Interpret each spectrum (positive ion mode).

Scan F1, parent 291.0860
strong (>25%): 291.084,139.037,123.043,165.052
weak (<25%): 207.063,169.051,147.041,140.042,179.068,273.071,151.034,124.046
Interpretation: The ion is C15H15O6+. A better scan would help confirm this. Elutes at 2.1 min.
Peak formulas, by exact mass: 123.043 C7H7O2+ (loss of C8H8O4); 139.037 C7H7O3+ (loss of C8H8O3); 291.084 precursor

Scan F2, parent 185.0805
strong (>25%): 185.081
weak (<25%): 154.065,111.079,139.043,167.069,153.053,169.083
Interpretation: Likely formula C9H12O4 ([M+H]+, ion C9H13O4+). Elutes at 2.1 min.

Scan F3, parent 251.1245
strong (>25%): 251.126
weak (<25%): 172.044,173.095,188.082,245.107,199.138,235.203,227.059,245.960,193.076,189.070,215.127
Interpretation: Ion formula probably C12H20NaO4+. A better scan would help confirm this. Elutes at 2.1 min.

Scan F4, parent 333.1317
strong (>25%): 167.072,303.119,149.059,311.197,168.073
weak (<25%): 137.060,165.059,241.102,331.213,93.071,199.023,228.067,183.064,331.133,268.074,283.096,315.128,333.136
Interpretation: Ion formula probably C18H21O6+. A better scan would help confirm this. Much of the strong signal is not assigned to this ion. Elutes at 2.1 min.

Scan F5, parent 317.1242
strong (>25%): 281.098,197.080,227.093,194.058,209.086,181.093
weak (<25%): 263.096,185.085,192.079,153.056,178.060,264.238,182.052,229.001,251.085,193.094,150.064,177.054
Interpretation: Ion formula probably C14H21O8+. A better scan would help confirm this. Much of the strong signal is not assigned to this ion. Elutes at 2.2 min.

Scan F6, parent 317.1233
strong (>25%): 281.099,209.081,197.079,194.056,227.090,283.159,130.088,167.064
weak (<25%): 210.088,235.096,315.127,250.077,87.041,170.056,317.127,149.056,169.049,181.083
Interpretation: Ion formula probably C14H21O8+. May be an in-source fragment. Elutes at 2.2 min.
Peak formulas, by exact mass: 169.049 C8H9O4+ (loss of C6H12O4); 197.079 C10H13O4+ (loss of C4H8O4); 209.081 C11H13O4+ (loss of C3H8O4); 227.090 C11H15O5+ (loss of C3H6O3); 235.096 C13H15O4+ (loss of CH6O4); 281.099 C14H17O6+ (loss of 2 H2O)

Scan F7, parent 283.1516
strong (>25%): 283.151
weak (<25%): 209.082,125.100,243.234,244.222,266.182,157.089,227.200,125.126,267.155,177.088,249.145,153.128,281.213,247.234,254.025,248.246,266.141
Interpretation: The ion is C15H23O5+. A better scan would help confirm this. Elutes at 2.2 min.

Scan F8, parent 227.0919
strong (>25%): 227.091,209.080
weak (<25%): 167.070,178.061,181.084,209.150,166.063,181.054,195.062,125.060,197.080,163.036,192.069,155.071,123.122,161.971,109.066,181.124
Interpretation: Ion formula probably C11H15O5+. May be an in-source fragment. Elutes at 2.3 min.
Peak formulas, by exact mass: 109.066 C7H9O+ (loss of C4H6O4); 125.060 C7H9O2+ (loss of C4H6O3); 155.071 C8H11O3+ (loss of C3H4O2); 167.070 C9H11O3+ (loss of C2H4O2); 197.080 C10H13O4+ (loss of CH2O); 209.080 C11H13O4+ (loss of H2O); 227.091 precursor

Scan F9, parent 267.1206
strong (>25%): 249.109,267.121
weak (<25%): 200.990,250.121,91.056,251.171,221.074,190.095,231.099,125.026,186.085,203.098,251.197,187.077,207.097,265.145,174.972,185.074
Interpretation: The ion is C14H19O5+. A better scan would help confirm this. Elutes at 2.3 min.

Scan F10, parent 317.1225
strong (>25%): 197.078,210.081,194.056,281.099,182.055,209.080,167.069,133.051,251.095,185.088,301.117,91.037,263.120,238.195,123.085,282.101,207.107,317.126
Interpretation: Ion formula probably C14H21O8+. Much of the strong signal is not assigned to this ion. Elutes at 2.3 min.

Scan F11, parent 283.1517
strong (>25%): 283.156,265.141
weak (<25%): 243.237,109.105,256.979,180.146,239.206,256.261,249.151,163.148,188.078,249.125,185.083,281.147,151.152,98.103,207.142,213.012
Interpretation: The ion is C15H23O5+. A better scan would help confirm this. Elutes at 2.3 min.

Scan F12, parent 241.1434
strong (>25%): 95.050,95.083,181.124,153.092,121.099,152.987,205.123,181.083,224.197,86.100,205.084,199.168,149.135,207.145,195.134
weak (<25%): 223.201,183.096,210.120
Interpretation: Neutral losses: 2 H2O to 205.123, C2H4O2 to 181.124. Fragments with one fitting formula: 95.050 C6H7O+. Formula: undetermined. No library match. Elutes at 2.3 min.

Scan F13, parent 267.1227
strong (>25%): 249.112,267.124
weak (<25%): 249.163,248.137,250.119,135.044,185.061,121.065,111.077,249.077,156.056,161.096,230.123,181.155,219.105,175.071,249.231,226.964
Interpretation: Likely formula C14H18O5 ([M+H]+, ion C14H19O5+). A better scan would help confirm this. Elutes at 2.3 min.
Peak formulas, by exact mass: 121.065 C8H9O+ (loss of C6H10O4); 135.044 C8H7O2+ (loss of C6H12O3); 161.096 C11H13O+ (loss of C3H6O4); 249.112 C14H17O4+ (loss of H2O); 267.124 precursor

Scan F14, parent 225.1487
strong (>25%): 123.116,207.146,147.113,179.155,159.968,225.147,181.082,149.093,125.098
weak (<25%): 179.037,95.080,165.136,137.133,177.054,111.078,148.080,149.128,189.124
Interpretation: The ion is C13H21O3+. A better scan would help confirm this. Much of the strong signal is not assigned to this ion. Elutes at 2.3 min.

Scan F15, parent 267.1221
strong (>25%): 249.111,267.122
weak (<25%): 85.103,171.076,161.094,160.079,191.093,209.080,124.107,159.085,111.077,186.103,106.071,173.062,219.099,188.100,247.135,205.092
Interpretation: Ion formula probably C14H19O5+. Elutes at 2.3 min.
Peak formulas, by exact mass: 191.093 C8H15O5+ (loss of C6H4); 209.080 C11H13O4+ (loss of C3H6O); 249.111 C14H17O4+ (loss of H2O); 267.122 precursor

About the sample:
Mass spectrometer: maXis
Run type: blank
Title: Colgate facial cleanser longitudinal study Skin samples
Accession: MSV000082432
